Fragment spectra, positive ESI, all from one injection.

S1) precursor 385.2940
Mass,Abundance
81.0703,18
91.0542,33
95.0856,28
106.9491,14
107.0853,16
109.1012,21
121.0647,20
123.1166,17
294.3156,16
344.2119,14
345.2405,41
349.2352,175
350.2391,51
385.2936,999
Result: Best ion formula, uncertain: C20H42NaO5+. Another ion of the same compound would help confirm this. RT = 10.7 min

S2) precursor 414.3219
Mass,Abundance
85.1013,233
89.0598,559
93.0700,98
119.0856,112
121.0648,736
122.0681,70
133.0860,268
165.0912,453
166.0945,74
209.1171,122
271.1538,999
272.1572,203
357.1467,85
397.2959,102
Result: Likely formula C23H40O5 ([M+NH4]+, ion C23H44NO5+). Confidence 0.98. RT = 10.7 min.
Candidates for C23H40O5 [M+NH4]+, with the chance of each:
CCCCCCC(C)(C)c1ccc(OCCOCCOCCOCCO)cc1: 30%
not listed: 70%
Peak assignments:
85.1013: C6H13+
93.0700: C7H9+
119.0856: C9H11+
121.0648: C8H9O+
165.0912: C10H13O2+
209.1171: C12H17O3+
271.1538: C14H23O5+
397.2959: C23H41O5+ loss of NH3

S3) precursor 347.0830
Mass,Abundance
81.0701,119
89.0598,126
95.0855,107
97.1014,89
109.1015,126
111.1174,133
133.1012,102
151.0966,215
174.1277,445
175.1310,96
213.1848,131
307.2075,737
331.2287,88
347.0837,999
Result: Low-mass fragments fit 133.1012 C10H13+, 111.1174 C8H15+, 109.1015 C8H13+, 97.1014 C7H13+, 95.0855 C7H11+, 89.0598 C4H9O2+, 81.0701 C6H9+. No formula scored well. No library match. RT = 10.7 min

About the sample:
Source given for the study: environmental samples
Mass spectrometer: Q Exactive
Preparation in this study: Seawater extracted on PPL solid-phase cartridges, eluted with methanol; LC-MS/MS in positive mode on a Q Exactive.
Method: positive mode
Material: seawater dissolved organic matter
Extract: PPL solid-phase extraction
Study: Marine DOM Hawaii K-Bay Survey
